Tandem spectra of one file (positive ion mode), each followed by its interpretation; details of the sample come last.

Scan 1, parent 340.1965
(87.044, 30) C4H7O2+
(89.060, 41) C4H9O2+
(103.039, 100) C4H7O3+
(131.070, 12) C6H11O3+
(133.086, 36)
(147.065, 14) C6H11O4+
(175.096, 6) C8H15O4+
(191.091, 6) C8H15O5+
(235.117, 7) C10H19O6+
(340.196, 16) C14H30NO8+ precursor
-> Tentatively 1,4,7,10,13,16,19-heptaoxacyclohenicosan-2-one, O=C1COCCOCCOCCOCCOCCOCCO1 (C14H26O8, [M+NH4]+). Confidence 0.64. Eluted at 153 s.
Chance of each structure for C14H26O8 [M+NH4]+: 1,4,7,10,13,16,19-heptaoxacyclohenicosan-2-one, O=C1COCCOCCOCCOCCOCCOCCO1 0.64 | none of these 0.36

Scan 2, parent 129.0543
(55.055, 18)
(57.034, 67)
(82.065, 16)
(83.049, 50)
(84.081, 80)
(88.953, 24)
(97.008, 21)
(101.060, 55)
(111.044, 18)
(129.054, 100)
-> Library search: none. Formula: undetermined. Mass differences fit H2O to 111.044, CO to 101.060, CH2O2 to 83.049, C2H2O3 to 55.055. Low-mass fragments fit 111.044 C6H7O2+, 101.060 C5H9O2+, 83.049 C5H7O+, 57.034 C3H5O+, 55.055 C4H7+. Eluted at 154 s.

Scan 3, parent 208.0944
(84.960, 7)
(120.081, 100) C8H10N+ (loss of CH5NaO3)
(121.084, 3)
(121.101, 12) C9H13+ (loss of H2NNaO3)
(161.012, 4)
(162.091, 11)
(163.112, 6)
(166.086, 22) C9H12NO2+ (loss of H3NaO)
(174.985, 4)
(184.969, 16)
-> Ion C9H15NNaO3+, likely [M+Na]+ of C9H15NO3; structure open. Another ion of the same compound would help confirm this. Confidence 0.84. Eluted at 154 s.

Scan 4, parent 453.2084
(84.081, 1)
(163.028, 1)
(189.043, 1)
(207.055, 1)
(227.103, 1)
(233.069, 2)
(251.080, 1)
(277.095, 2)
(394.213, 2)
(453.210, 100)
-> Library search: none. Formula: undetermined. Low-mass fragments fit 84.081 C5H10N+. Eluted at 154 s.

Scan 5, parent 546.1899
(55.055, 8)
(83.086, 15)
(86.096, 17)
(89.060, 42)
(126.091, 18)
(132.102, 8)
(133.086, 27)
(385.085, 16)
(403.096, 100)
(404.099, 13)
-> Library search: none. Ranked ion formulas (unconfirmed): C26H32N3O8S+, score 0.16. Low-mass fragments fit 132.102 C6H14NO2+, 126.091 C7H12NO+, 89.060 C4H9O2+, 86.096 C5H12N+, 83.086 C6H11+, 55.055 C4H7+. Eluted at 154 s.

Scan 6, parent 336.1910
(70.065, 24) C4H8N+
(72.081, 100) C4H10N+
(84.081, 22) C5H10N+
(86.096, 54) C5H12N+
(120.081, 49) C8H10N+
(130.050, 15) C5H8NO3+
(143.118, 90) C7H15N2O+
(166.086, 29) C9H12NO2+
(171.113, 30) C8H15N2O2+
(272.139, 22) C15H18N3O2+ (loss of C2H8O2)
-> Tentatively Ala-Val-Phe, CC(N)C(=O)NC(C(=O)NC(Cc1ccccc1)C(=O)O)C(C)C or a related isomer (C17H25N3O4, [M+H]+). Class: Polypeptides. Confidence 0.52. Eluted at 154 s.
Chance of each structure for C17H25N3O4 [M+H]+: Ala-Val-Phe, CC(N)C(=O)NC(C(=O)NC(Cc1ccccc1)C(=O)O)C(C)C 0.24 | Val-Ala-Phe, CC(NC(=O)C(N)C(C)C)C(=O)NC(Cc1ccccc1)C(=O)O 0.07 | none of these 0.69

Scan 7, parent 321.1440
(72.081, 23) C4H10N+
(116.071, 16) C5H10NO2+
(120.081, 32) C8H10N+
(122.060, 50) C7H8NO+
(129.102, 68) C6H13N2O+
(136.076, 100) C8H10NO+
(150.055, 64) C8H8NO2+
(164.071, 78) C9H10NO2+
(166.086, 22) C9H12NO2+
(182.081, 49) C9H12NO3+
-> Ion formula probably C16H21N2O5+. This scan alone may not settle the call. Confidence 0.64. Eluted at 156 s.

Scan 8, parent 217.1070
(55.055, 16) C4H7+
(83.049, 17) C5H7O+
(101.060, 17) C5H9O2+
(111.044, 67) C6H7O2+
(126.091, 22)
(129.055, 23) C6H9O3+ (loss of C4H8O2)
(155.070, 100) C8H11O3+ (loss of C2H6O2)
(173.081, 90) C8H13O4+ (loss of C2H4O)
(180.138, 32)
(217.106, 91) C10H17O5+ precursor
-> Tentatively Lactone G (AA-DEG), O=C1CCCCC(=O)OCCOCCO1 (C10H16O5, [M+H]+). Confidence 0.60. Eluted at 157 s.
Chance of each structure for C10H16O5 [M+H]+: Lactone G (AA-DEG), O=C1CCCCC(=O)OCCOCCO1 0.60 | none of these 0.40

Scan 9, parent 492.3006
(73.029, 5) C3H5O2+
(87.044, 100) C4H7O2+
(89.060, 32) C4H9O2+
(95.049, 5) C6H7O+
(113.060, 17) C6H9O2+
(131.070, 12) C6H11O3+
(133.086, 17)
(157.086, 4) C8H13O3+
(175.096, 5) C8H15O4+
(177.112, 4)
-> Tentatively OCCOCCOCCOCCOCCOOCCOCCOCCOCCOCCO or a related isomer (C20H42O12, [M+NH4]+). Class: Organooxygen compounds. Confidence 0.52. Eluted at 158 s.
Chance of each structure for C20H42O12 [M+NH4]+: OCCOCCOCCOCCOCCOOCCOCCOCCOCCOCCO 0.20 | none of these 0.80

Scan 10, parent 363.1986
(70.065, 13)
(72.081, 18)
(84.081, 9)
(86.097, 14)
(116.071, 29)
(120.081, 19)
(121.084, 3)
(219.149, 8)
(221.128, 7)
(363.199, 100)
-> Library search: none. Formula: undetermined. Low-mass fragments fit 120.081 C8H10N+, 116.071 C5H10NO2+, 86.097 C5H12N+, 84.081 C5H10N+, 72.081 C4H10N+, 70.065 C4H8N+. Eluted at 158 s.

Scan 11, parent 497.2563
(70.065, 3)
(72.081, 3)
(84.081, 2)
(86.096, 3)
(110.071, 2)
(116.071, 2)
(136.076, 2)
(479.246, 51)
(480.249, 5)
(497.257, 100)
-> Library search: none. Formula: undetermined. Mass differences fit H2O to 479.246. Low-mass fragments fit 86.096 C5H12N+, 72.081 C4H10N+, 70.065 C4H8N+. Eluted at 158 s.

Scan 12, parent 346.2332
(74.060, 8) C3H8NO+
(86.096, 28) C5H12N+
(101.071, 16) C4H9N2O+
(142.123, 7) C8H16NO+
(143.118, 8) C7H15N2O+
(168.138, 4)
(186.149, 9) C10H20NO2+
(187.144, 100) C9H19N2O2+
(188.147, 5)
(215.139, 16) C10H19N2O3+
-> Tentatively Thr-Leu-Ile, CCC(C)C(NC(=O)C(CC(C)C)NC(=O)C(N)C(C)O)C(=O)O or a related isomer (C16H31N3O5, [M+H]+). Confidence 0.51. Eluted at 158 s.

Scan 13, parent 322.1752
(70.065, 11) C4H8N+
(72.081, 37) C4H10N+
(86.096, 16) C5H12N+
(120.081, 42) C8H10N+
(129.102, 100) C6H13N2O+
(138.091, 18) C8H12NO+
(157.097, 18) C7H13N2O2+
(166.086, 32) C9H12NO2+
(239.059, 20)
(299.080, 25)
-> Tentatively Val-Gly-Phe, CC(C)C(N)C(=O)NCC(=O)NC(Cc1ccccc1)C(=O)O or a related isomer (C16H23N3O4, [M+H]+). Confidence 0.63. Eluted at 159 s.
Chance of each structure for C16H23N3O4 [M+H]+: Val-Gly-Phe, CC(C)C(N)C(=O)NCC(=O)NC(Cc1ccccc1)C(=O)O 0.63 | none of these 0.37

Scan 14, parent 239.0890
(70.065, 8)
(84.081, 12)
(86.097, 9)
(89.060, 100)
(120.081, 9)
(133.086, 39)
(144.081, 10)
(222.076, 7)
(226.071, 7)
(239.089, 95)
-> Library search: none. Formula: undetermined. Low-mass fragments fit 144.081 C10H10N+, 120.081 C8H10N+, 89.060 C4H9O2+, 86.097 C5H12N+, 84.081 C5H10N+, 70.065 C4H8N+. Eluted at 159 s.

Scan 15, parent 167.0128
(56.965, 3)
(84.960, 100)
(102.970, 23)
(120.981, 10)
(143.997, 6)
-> Reads as inorganic or metal-containing ion. Confidence 0.80. Eluted at 159 s.

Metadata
Sample origin: Homo sapiens
MS platform: Q Exactive
Study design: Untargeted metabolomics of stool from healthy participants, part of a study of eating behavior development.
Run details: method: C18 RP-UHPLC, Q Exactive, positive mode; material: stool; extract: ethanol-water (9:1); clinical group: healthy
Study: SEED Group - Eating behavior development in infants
